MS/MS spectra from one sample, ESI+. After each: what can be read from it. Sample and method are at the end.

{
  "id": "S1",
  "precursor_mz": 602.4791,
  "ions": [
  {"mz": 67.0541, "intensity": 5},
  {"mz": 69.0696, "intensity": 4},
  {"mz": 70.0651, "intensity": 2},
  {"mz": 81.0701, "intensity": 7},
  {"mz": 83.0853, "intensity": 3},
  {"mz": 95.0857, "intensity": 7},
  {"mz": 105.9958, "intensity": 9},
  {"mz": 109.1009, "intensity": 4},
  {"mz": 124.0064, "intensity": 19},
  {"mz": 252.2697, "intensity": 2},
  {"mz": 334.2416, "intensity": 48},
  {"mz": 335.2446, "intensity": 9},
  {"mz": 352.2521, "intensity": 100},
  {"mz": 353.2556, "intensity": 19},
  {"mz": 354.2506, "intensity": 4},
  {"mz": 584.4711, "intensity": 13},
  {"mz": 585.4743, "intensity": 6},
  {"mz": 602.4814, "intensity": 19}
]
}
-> Mass differences fit H2O to 584.4711. Small ions: 95.0857 C7H11+, 81.0701 C6H9+, 67.0541 C5H7+. Retention 18.3 min.

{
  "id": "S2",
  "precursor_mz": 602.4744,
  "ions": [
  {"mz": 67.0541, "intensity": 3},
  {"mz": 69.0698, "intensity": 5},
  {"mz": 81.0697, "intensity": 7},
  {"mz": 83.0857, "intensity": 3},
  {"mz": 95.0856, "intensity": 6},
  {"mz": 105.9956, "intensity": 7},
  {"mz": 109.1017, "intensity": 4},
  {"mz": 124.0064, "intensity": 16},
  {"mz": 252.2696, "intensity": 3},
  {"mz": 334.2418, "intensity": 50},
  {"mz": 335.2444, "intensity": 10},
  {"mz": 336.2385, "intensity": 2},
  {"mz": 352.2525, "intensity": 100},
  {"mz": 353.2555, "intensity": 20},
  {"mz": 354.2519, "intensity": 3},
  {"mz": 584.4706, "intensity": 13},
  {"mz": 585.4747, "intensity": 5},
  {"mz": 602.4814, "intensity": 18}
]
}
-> Small ions: 95.0856 C7H11+, 81.0697 C6H9+, 69.0698 C5H9+. Retention 18.4 min.

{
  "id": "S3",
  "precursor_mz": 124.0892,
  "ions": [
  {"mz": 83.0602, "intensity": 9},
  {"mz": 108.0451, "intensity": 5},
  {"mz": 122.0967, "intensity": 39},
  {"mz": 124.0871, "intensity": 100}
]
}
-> Best ion formula, uncertain: C6H10N3+. Retention 18.7 min.

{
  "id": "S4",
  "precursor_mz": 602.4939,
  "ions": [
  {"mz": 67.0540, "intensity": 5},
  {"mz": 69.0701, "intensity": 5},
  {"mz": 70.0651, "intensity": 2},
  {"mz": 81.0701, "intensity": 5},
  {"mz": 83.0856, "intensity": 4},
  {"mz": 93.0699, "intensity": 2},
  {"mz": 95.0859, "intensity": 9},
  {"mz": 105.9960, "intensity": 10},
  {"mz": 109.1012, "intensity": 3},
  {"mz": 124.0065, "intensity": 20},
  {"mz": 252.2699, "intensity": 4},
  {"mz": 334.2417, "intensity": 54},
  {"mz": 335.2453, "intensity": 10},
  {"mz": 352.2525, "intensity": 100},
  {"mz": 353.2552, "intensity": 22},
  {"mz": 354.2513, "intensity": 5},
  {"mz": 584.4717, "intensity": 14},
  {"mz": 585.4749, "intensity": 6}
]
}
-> Small ions: 95.0859 C7H11+, 81.0701 C6H9+. Retention 18.7 min.

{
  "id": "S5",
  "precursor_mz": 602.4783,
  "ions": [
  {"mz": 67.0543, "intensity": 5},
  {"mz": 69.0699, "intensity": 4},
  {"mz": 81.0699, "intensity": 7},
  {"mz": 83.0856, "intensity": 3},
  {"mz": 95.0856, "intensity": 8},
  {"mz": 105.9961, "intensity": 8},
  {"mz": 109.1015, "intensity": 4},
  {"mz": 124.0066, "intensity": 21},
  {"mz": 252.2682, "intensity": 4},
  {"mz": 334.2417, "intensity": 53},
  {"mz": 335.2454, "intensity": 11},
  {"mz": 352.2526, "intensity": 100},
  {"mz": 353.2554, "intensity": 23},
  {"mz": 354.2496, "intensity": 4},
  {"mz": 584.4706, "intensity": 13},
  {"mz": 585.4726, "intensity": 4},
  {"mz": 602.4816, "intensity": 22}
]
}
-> Mass differences fit H2O to 584.4706. Small ions: 95.0856 C7H11+, 81.0699 C6H9+, 67.0543 C5H7+. Retention 18.1 min.

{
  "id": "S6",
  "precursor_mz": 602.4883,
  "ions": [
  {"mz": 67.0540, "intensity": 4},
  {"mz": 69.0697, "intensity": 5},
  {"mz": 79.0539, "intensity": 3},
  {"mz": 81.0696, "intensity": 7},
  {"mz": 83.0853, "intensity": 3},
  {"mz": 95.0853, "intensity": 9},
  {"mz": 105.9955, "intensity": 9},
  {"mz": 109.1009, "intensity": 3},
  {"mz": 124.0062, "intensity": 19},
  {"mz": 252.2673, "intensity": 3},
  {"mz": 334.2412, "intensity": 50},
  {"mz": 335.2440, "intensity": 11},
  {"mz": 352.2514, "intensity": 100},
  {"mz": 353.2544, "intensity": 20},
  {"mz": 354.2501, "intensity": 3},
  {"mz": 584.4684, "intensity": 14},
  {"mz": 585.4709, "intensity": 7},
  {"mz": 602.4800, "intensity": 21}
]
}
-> Small ions: 95.0853 C7H11+, 81.0696 C6H9+. Retention 18.8 min.

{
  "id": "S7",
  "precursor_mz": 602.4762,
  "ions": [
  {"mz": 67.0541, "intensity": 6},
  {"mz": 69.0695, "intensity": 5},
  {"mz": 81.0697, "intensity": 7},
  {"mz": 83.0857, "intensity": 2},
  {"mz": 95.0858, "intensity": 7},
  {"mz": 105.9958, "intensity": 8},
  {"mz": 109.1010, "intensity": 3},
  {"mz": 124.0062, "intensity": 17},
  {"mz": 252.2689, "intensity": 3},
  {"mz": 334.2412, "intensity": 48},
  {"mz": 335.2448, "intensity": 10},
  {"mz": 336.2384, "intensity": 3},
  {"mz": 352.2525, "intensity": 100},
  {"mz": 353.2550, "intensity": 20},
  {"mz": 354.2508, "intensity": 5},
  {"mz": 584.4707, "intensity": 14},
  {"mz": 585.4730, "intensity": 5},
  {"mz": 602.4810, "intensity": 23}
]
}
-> Small ions: 95.0858 C7H11+, 81.0697 C6H9+, 67.0541 C5H7+. Retention 18.2 min.

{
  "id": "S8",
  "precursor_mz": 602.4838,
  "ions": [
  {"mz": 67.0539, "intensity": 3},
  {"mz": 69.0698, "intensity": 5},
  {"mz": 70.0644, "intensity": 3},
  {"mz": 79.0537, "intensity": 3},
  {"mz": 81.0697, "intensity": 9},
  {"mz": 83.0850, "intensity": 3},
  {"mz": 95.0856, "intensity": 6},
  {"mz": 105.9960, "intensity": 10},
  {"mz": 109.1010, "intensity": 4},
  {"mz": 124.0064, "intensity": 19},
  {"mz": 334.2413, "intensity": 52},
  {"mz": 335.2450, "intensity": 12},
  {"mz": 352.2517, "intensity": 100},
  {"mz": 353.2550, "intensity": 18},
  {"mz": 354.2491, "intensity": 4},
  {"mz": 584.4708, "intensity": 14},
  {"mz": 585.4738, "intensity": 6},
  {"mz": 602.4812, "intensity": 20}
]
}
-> Mass differences fit H2O to 584.4708. Small ions: 95.0856 C7H11+, 81.0697 C6H9+, 69.0698 C5H9+. Retention 18.2 min.

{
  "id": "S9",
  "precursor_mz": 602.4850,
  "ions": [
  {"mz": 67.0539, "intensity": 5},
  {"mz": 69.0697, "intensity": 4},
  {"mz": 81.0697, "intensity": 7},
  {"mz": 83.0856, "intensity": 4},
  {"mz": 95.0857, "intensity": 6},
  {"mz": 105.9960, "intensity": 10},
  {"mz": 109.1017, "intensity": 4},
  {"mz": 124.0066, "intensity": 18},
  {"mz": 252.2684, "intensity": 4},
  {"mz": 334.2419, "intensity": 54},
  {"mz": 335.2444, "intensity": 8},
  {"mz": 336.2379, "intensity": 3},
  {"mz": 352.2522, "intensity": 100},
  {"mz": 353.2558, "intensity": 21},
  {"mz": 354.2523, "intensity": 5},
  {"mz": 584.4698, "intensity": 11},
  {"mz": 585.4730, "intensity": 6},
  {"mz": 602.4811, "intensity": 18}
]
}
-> Small ions: 95.0857 C7H11+, 81.0697 C6H9+. Retention 18.0 min.

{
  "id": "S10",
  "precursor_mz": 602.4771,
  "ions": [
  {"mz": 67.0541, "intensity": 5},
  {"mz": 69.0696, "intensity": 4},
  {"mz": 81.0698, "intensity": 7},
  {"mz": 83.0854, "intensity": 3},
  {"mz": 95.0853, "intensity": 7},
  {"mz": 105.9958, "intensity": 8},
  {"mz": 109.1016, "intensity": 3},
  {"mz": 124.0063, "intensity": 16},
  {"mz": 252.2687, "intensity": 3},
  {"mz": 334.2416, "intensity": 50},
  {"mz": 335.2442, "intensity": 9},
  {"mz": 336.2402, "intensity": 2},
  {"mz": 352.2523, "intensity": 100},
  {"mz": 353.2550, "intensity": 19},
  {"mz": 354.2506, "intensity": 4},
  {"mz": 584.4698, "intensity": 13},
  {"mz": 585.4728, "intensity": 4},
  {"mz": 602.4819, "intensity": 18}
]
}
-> Small ions: 95.0853 C7H11+, 81.0698 C6H9+, 67.0541 C5H7+. Retention 18.4 min.

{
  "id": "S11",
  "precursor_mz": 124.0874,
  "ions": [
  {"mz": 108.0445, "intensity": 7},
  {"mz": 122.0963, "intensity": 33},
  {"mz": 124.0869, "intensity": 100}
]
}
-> Best ion formula, uncertain: C6H10N3+. A better scan would help confirm this. Retention 18.5 min.

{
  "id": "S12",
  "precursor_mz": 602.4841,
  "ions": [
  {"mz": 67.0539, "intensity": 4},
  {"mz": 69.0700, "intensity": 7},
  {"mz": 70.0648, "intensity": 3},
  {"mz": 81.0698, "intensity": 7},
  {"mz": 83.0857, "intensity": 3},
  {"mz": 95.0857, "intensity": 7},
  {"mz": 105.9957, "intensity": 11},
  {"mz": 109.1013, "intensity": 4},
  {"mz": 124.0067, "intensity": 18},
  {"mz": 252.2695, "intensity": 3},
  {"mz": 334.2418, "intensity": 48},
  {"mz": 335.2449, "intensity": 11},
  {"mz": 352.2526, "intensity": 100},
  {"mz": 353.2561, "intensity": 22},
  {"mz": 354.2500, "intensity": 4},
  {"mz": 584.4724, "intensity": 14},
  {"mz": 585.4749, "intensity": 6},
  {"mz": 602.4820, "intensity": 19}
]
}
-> Mass differences fit H2O to 584.4724. Small ions: 95.0857 C7H11+, 81.0698 C6H9+, 69.0700 C5H9+. Retention 18.1 min.

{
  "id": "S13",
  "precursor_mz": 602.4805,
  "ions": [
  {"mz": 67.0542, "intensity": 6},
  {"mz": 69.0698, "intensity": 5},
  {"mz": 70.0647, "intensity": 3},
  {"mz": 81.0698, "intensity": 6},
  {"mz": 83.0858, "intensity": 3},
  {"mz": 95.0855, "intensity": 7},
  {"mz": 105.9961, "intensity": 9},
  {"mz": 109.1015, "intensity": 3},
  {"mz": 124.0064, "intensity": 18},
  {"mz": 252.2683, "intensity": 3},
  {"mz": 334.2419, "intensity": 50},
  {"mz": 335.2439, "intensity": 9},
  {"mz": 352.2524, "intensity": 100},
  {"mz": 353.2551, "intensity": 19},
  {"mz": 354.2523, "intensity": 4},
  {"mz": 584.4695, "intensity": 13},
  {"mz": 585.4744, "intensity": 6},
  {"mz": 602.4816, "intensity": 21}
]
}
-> Mass differences fit H2O to 584.4695. Small ions: 95.0855 C7H11+, 81.0698 C6H9+, 69.0698 C5H9+, 67.0542 C5H7+. Retention 18.5 min.

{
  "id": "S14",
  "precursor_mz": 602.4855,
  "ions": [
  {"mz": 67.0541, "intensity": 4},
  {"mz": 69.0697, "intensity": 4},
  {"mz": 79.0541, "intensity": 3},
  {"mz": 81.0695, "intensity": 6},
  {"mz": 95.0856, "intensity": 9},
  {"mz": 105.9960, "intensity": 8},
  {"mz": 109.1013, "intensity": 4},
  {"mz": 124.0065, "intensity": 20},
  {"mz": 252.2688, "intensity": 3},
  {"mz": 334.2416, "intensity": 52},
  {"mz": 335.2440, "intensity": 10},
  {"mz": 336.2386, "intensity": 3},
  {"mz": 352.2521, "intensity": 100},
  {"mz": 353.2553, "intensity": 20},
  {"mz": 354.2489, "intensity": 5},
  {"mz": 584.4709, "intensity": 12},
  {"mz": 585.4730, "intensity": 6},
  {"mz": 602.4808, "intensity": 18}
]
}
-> Small ions: 95.0856 C7H11+, 81.0695 C6H9+. Retention 18.1 min.

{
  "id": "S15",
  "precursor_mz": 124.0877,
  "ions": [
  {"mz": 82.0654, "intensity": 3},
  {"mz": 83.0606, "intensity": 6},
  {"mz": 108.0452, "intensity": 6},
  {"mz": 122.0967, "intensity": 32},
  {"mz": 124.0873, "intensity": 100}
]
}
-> Best ion formula, uncertain: C6H10N3+. Retention 19.0 min.

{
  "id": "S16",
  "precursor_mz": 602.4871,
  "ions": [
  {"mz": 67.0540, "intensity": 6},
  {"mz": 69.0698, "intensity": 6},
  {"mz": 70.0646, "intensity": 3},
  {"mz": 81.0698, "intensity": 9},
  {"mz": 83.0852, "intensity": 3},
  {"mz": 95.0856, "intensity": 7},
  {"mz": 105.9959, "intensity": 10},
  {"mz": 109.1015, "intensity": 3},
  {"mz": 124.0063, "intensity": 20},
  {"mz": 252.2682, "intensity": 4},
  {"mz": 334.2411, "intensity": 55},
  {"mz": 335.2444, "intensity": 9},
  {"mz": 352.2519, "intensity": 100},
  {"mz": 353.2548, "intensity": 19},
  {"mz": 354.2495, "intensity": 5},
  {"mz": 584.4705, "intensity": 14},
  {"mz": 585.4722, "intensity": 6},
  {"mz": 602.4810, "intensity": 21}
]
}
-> Small ions: 95.0856 C7H11+, 81.0698 C6H9+, 69.0698 C5H9+, 67.0540 C5H7+. Retention 18.2 min.

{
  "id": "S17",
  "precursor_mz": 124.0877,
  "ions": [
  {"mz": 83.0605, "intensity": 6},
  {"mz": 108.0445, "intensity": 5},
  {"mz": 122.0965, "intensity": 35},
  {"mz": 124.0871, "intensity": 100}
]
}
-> Likely formula C6H9N3 ([M+H]+, ion C6H10N3+). Retention 19.0 min.

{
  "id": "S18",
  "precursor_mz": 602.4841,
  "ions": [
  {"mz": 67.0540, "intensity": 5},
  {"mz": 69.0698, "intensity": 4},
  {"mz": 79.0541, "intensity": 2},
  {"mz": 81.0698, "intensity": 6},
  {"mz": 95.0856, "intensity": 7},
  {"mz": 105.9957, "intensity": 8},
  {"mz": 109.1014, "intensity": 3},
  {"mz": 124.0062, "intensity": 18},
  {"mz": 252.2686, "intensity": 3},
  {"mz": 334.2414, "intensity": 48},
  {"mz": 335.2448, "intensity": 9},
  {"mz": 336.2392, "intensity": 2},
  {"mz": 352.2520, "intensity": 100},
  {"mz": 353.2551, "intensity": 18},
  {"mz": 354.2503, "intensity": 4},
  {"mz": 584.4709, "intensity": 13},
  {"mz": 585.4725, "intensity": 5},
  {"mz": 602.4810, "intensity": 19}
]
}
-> Ranked ion formulas (unconfirmed): C34H68NO5S+ (score 0.11, explains 78%). Mass differences fit H2O to 584.4709. Small ions: 95.0856 C7H11+, 81.0698 C6H9+. Retention 18.5 min.

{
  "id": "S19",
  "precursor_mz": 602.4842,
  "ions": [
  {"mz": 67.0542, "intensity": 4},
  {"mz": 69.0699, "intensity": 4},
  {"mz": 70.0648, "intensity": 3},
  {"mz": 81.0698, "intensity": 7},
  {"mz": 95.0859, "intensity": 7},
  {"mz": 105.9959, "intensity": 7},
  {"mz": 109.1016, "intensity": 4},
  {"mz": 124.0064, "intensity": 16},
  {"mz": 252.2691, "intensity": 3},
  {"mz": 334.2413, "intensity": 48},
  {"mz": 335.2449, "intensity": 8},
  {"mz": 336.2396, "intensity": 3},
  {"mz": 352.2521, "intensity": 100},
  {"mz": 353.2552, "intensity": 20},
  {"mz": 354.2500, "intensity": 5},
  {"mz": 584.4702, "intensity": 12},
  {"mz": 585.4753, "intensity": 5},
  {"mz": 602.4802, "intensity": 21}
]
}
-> Ranked ion formulas (unconfirmed): C34H68NO5S+ (score 0.10, explains 81%). Small ions: 95.0859 C7H11+, 81.0698 C6H9+. Retention 18.3 min.

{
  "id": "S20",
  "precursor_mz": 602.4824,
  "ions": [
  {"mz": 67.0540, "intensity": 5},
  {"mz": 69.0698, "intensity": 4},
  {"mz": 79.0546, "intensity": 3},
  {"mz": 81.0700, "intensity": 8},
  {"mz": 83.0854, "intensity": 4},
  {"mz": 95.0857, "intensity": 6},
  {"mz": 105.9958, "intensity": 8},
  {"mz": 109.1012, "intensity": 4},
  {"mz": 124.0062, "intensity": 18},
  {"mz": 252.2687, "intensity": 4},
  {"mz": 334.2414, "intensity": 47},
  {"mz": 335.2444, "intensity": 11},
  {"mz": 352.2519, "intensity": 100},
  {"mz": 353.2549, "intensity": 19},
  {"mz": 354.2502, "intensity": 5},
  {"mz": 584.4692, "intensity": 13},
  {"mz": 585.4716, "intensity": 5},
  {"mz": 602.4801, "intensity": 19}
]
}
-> Mass differences fit H2O to 584.4692. Small ions: 95.0857 C7H11+, 81.0700 C6H9+, 67.0540 C5H7+. Retention 18.2 min.

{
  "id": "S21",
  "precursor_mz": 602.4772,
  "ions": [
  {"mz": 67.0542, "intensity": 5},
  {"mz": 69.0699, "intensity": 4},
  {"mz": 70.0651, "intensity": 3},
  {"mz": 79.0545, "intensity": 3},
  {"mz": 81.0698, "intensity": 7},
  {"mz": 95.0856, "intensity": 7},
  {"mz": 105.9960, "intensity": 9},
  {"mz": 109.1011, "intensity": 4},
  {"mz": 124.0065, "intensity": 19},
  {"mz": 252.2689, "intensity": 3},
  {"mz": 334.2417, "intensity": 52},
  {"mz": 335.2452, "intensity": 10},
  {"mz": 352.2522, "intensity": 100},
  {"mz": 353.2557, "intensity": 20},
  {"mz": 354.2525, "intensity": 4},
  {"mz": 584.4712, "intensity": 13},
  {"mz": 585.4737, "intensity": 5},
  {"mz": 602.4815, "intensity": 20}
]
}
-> Small ions: 95.0856 C7H11+, 81.0698 C6H9+, 67.0542 C5H7+. Retention 19.0 min.

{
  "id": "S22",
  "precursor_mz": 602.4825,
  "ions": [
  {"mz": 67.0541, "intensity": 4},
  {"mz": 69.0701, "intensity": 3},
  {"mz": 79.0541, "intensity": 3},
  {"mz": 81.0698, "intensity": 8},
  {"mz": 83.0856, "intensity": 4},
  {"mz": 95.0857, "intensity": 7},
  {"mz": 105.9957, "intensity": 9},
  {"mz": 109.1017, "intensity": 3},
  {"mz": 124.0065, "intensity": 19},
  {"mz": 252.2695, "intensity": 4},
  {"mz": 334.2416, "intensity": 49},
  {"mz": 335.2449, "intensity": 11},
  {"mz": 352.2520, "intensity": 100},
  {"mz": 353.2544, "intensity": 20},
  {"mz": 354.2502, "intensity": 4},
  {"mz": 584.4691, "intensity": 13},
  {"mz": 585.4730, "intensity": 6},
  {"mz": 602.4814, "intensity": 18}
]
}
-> Small ions: 95.0857 C7H11+, 81.0698 C6H9+. Retention 18.5 min.

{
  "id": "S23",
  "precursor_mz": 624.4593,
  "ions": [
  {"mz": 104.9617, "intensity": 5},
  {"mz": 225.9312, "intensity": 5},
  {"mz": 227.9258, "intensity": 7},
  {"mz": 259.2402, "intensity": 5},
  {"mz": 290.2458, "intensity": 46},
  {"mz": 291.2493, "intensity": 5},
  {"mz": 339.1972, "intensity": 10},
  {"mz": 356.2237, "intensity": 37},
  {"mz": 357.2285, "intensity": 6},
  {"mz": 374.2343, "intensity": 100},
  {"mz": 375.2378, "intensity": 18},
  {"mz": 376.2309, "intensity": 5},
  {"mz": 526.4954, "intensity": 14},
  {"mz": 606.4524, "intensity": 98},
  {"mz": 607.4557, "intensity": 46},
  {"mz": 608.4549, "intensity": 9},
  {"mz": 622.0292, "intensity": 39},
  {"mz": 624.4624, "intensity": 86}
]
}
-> Ranked ion formulas (unconfirmed): C37H63NNaO5+ (score 0.11, explains 66%). Retention 19.0 min.

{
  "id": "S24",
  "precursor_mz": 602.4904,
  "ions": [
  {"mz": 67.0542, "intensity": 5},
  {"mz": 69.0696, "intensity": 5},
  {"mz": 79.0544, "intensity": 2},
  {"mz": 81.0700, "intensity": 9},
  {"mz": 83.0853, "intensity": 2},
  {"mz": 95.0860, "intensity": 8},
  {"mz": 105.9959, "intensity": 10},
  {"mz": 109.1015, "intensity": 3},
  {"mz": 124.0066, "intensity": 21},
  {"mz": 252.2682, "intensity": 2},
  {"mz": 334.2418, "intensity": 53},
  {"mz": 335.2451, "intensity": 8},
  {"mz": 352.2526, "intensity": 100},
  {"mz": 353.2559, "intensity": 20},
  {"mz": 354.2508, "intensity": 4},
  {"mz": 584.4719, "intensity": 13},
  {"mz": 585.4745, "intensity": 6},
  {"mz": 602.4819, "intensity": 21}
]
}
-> Small ions: 95.0860 C7H11+, 81.0700 C6H9+, 69.0696 C5H9+, 67.0542 C5H7+. Retention 19.0 min.

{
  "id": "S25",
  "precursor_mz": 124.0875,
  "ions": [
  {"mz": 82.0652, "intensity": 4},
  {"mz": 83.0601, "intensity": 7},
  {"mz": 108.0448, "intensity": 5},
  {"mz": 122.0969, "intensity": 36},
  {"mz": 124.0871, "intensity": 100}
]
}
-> Likely formula C6H9N3 ([M+H]+, ion C6H10N3+). Retention 19.0 min.

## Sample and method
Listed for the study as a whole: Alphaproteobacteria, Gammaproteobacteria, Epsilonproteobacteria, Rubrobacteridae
Acquired on: maXis
Study design: Sixty difficult-to-grow marine and terrestrial bacterial strains from four phyla were cultivated and their intracellular metabolomes profiled by LC-MS/MS. The aim was to compare metabolic potential across strains and phyla and pre-select promising producers of novel natural products. The design has one extract per strain and no treatment groups.
Material: bacterial cells
Method: C18 reversed phase, positive ESI, maXis QToF
Extract: acetone extract of biomass
Dataset: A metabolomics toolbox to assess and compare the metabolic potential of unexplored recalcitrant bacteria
Keywords: recalcitrant bacteria, marine bacteria, soil bacteria, novel bacteria species
Accession: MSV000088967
